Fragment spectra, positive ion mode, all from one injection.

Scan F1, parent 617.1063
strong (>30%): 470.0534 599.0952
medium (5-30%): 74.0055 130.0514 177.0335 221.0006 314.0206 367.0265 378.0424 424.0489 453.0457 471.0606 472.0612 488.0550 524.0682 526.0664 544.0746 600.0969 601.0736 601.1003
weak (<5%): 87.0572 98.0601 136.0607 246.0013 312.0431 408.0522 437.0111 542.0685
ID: Neutral losses: H2O to 599.0952. Formula candidates: C30H21N2O13+ (score 0.09, explains 93%). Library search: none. Retention 200 s.

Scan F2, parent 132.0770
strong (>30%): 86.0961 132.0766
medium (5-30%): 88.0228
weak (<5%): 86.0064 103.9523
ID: Ion formula C4H10N3O2+; adduct and structure open. This scan alone may not settle the call. Retention 200 s.

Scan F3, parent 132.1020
strong (>30%): 86.0966 [C5H12N+ (CH2O2 lost)] 90.0555 [C3H8NO2+ (C3H6 lost)]
medium (5-30%): 58.9911 60.9857 67.0519 69.0676 86.0064 88.0210 90.0134 91.0518 109.0635 114.0630 119.0342 123.0807
weak (<5%): 61.0101 71.9509 87.0961 109.0524
ID: Tentatively Leucine, CC(C)CC(N)C(=O)O or a related isomer (C6H13NO2, [M+H]+). Likely class: Carboxylic acids and derivatives. This scan alone may not settle the call. Estimated probability 0.60. Retention 206 s.
Chance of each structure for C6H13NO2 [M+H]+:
  Leucine, CC(C)CC(N)C(=O)O: 0.60
  Isoleucine, CCC(C)C(N)C(=O)O: 0.04
  none of these: 0.36

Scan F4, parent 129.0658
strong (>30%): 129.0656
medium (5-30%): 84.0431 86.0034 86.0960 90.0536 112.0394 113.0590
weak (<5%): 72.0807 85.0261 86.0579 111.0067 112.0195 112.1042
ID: Ion formula C5H9N2O2+; adduct and structure open. This scan alone may not settle the call. Retention 207 s.

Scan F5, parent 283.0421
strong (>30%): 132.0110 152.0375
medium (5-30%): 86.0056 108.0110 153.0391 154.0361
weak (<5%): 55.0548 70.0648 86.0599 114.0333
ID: Formula candidates: C8H15N2O5S2+ (score 0.34, explains 90%). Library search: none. Retention 209 s.

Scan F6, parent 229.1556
strong (>30%): 229.1558 [C11H21N2O3+ precursor]
medium (5-30%): 60.0802 [C3H10N+] 70.0644 [C4H8N+] 142.0863 [C7H12NO2+ (C4H9NO lost)]
weak (<5%): 58.0653 [C3H8N+] 59.0711 102.0547 [C4H8NO2+] 114.0528 116.0652 124.0741 125.0780 126.0906 [C7H12NO+] 127.0290 132.0128 140.9981 143.0899 158.0210 162.0211 170.0790
ID: Tentatively Tmap, CC(C(=O)N1CCCC1C(=O)[O-])[N+](C)(C)C or a related isomer (C11H21N2O3, [M]+). Estimated probability 0.51. Retention 213 s.
Chance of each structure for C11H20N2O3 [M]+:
  Tmap, CC(C(=O)N1CCCC1C(=O)[O-])[N+](C)(C)C: 0.40
  none of these: 0.60

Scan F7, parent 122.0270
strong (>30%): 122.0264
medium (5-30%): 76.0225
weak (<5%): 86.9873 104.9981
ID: Tentative composition C3H8NO2S+. This scan alone may not settle the call. Retention 228 s.

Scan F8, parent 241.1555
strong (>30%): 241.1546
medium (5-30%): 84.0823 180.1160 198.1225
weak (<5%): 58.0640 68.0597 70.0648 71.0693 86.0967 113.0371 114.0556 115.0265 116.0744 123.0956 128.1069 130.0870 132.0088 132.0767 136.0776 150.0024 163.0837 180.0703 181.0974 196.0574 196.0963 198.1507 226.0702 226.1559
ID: Tentative composition C12H21N2O3+. Retention 234 s.

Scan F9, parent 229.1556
strong (>30%): 229.1556 [C11H21N2O3+ precursor]
medium (5-30%): 60.0801 [C3H10N+] 70.0650 [C4H8N+] 124.0748 [C7H10NO+] 142.0860 [C7H12NO2+ (C4H9NO lost)]
weak (<5%): 56.0470 57.0322 58.0656 [C3H8N+] 59.0738 60.0429 61.0834 71.0429 71.0679 74.0025 86.0322 100.0738 109.9872 114.0552 [C5H8NO2+] 126.0516 143.0905 144.0436 144.0692 170.0822 198.1065 203.0536
ID: Tentatively Tmap, CC(C(=O)N1CCCC1C(=O)[O-])[N+](C)(C)C or a related isomer (C11H21N2O3, [M]+). Estimated probability 0.51. Retention 243 s.
Chance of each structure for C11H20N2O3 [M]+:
  Tmap, CC(C(=O)N1CCCC1C(=O)[O-])[N+](C)(C)C: 0.40
  none of these: 0.60

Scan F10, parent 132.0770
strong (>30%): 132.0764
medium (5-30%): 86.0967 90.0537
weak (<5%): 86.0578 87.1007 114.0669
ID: Ion formula C4H10N3O2+; adduct and structure open. Retention 250 s.

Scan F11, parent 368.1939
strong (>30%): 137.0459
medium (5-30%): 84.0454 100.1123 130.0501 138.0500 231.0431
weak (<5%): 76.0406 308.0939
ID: Low-mass fragments fit 130.0501 C5H8NO3+, 100.1123 C6H14N+. No confident formula. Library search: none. Retention 265 s.

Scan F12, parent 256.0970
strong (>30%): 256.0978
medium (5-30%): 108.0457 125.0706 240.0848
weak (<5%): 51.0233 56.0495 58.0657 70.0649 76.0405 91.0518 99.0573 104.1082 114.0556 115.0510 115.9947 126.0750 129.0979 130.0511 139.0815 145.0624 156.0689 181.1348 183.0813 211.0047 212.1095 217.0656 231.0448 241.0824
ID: Low-mass fragments fit 114.0556 C5H8NO2+, 70.0649 C4H8N+, 58.0657 C3H8N+, 56.0495 C3H6N+, 51.0233 C4H3+. Often a marker: 70.0649 (proline immonium); isomers are possible. No confident formula. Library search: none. Retention 296 s.

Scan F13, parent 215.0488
strong (>30%): 72.0800 125.0712 [C6H9N2O+ (C2H2O2S lost)] 169.0606 [C7H9N2O3+ (CH2S lost)]
medium (5-30%): 84.0801 [C5H10N+] 85.0276 [C4H5O2+] 141.0648 [C6H9N2O2+ (C2H2OS lost)] 170.0639
weak (<5%): 154.1254 215.0526
ID: Tentative composition C8H11N2O3S+. This spectrum alone may not be enough to confirm it. Estimated probability 0.66. Retention 303 s.

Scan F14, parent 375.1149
strong (>30%): 110.0343 [C4H4N3O+] 128.0450 [C4H6N3O2+] 243.0726 [C8H11N4O5+]
medium (5-30%): 61.0509 147.0750 152.0421 197.0665 225.0685 242.0779 244.0724 [C12H10N3O3+]
weak (<5%): 57.0322 70.0677 97.0269 111.0395 113.0519 115.0376 121.0655 129.0478 129.0982 130.0507 168.0441 188.0430 216.1040 232.0752
ID: Tentatively Nc1c(C(=O)NC(CC(=O)O)C(=O)O)ncn1C1OC(CO)C(O)C1O (C13H18N4O9, [M+H]+). Estimated probability 0.70. Retention 303 s.
Chance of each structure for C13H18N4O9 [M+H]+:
  Nc1c(C(=O)NC(CC(=O)O)C(=O)O)ncn1C1OC(CO)C(O)C1O: 0.70
  none of these: 0.30

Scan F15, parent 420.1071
strong (>30%): 76.0217 [C2H6NS+] 162.0216 [C5H8NO3S+] 179.0483
medium (5-30%): 113.0235 [C5H5O3+] 116.0163 [C4H6NOS+] 130.0502 [C5H8NO3+] 144.0072 164.0176 180.0524 181.0459 [C4H9N2O6+] 233.0554 [C11H9N2O4+] 234.0645 [C14H8N3O+] 246.0558 [C4H12N3O9+] 291.0674 308.0901 [C10H18N3O6S+]
weak (<5%): 77.0180 77.0409 [C3H9S+] 84.0451 112.0379 130.1029 131.0521 170.0278 177.0325 185.0901 231.0403 245.0640 273.0546 309.0881 [C14H17N2O4S+]
ID: Likely formula C15H21N3O9S ([M+H]+, ion C15H22N3O9S+). Likely class: Carboxylic acids and derivatives. Estimated probability 0.87. Retention 314 s.

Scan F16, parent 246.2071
strong (>30%): 62.0598 [C2H8NO+] 102.0903 [C5H12NO+] 246.2065 [C13H28NO3+ precursor]
medium (5-30%): 56.9639 70.0648 [C4H8N+] 73.0281 [C3H5O2+] 85.0653 [C5H9O+] 86.0946 103.0956 114.0700 123.1148 133.0658 184.1690 [C11H22NO+ (C2H6O2 lost)]
weak (<5%): 84.0451 86.0618 104.9967 114.0401 129.1018 152.0698 202.0840 221.0571 229.1173
ID: Tentatively CC1(C)CC(OCCO)CC(C)(C)N1CCO (C13H27NO3, [M+H]+). Estimated probability 0.68. Retention 323 s.
Chance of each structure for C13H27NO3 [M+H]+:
  CC1(C)CC(OCCO)CC(C)(C)N1CCO: 0.68
  1,3-bis(2-hydroxyethyl)-2,2,6,6-tetramethylpiperidin-4-ol, CC1(C)CC(O)C(CCO)C(C)(C)N1CCO: 0.03
  none of these: 0.29

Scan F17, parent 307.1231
strong (>30%): 122.0708 [C6H8N3+] 144.0469 [C6H10NOS+] 164.0819 [C8H10N3O+]
medium (5-30%): 70.0639 76.0203 76.0376 116.0692 126.0561 130.0501 165.0806 [C4H13N4OS+] 213.1220 231.0477
weak (<5%): 84.0448 [C4H6NO+] 98.0572 123.0763 140.0135 145.0478 146.0447 162.0211 177.0339 177.0593 179.0498
ID: Tentative composition C14H19N4O2S+. Estimated probability 0.77. Retention 331 s.
Chance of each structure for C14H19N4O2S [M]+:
  CC(=O)Nc1nc(C)ncc1C[n+]1csc(CCO)c1C (in silico): 0.16
  CC(=O)OCCc1sc[n+](Cc2cnc(C)nc2N)c1C: 0.08
  CC(=O)Nc1ccc(C[n+]2csc(CCO)c2C)c(N)n1: 0.03
  none of these: 0.73

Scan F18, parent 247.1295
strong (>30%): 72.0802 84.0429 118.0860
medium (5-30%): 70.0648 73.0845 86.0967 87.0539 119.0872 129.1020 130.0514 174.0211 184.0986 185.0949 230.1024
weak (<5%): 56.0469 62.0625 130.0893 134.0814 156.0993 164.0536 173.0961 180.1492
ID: Neutral losses: C5H7NO3 to 118.0860. Low-mass fragments fit 118.0860 C5H12NO2+, 86.0967 C5H12N+, 72.0802 C4H10N+, 70.0648 C4H8N+. No confident formula. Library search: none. Retention 332 s.

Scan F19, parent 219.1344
strong (>30%): 60.0444 [C2H6NO+] 86.0968 [C5H12N+] 132.1013 [C6H14NO2+ (C3H5NO2 lost)]
medium (5-30%): 58.0641 [C3H8N+] 58.9937 70.0648 [C4H8N+] 84.0419 85.0102 96.0818 105.0644 128.0543 133.0336 145.1090 173.1327 174.0203 174.1304 176.1181 178.1210 201.1266 204.9947
weak (<5%): 86.9923 100.9934 130.0520 174.0692 182.9637
ID: Likely formula C9H18N2O4 ([M+H]+, ion C9H19N2O4+). This scan alone may not settle the call. Estimated probability 0.93. Retention 332 s.
Chance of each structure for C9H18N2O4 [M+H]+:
  Serylleucine, CC(C)CC(NC(=O)C(N)CO)C(=O)O: 0.30
  Ser-Ile, CCC(C)C(NC(=O)C(N)CO)C(=O)O: 0.12
  none of these: 0.58

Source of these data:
Sample origin: Homo sapiens
Instrument: 6545 Q-TOF LC/MS
Preparation in this study: 5 million A549 cells extracted with cold methanol/water, lyophilized, redissolved in acetonitrile/water; Agilent 1290 UHPLC with Poroshell 120 SB-C18 column, Agilent 6545 Q-TOF.
Strain: A549
Material: lung cancer cell lysate
Project: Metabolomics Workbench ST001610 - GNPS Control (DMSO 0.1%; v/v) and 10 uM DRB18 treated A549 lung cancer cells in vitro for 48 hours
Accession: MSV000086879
